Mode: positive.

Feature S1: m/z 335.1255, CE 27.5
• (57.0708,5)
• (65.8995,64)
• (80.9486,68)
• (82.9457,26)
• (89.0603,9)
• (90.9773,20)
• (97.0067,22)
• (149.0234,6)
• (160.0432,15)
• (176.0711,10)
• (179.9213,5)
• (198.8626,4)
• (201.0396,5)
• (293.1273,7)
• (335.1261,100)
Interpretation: Composition C19H20NaO4+; not identified further. This ion alone may not settle the call. Much of the strong signal is not assigned to this ion. The spectrum may be mixed. RT 0.9 min.

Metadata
Sample origin: Homo sapiens
MS platform: Thermo Q Exactive Orbitrap
Run details: strain: TERT-hWA; treatment: adipogenic differentiation cocktail; method: ACN phase; reversed phase C18; positive mode; material: Adipocyte spheroids; time: day 6; extract: ACN phase
Project: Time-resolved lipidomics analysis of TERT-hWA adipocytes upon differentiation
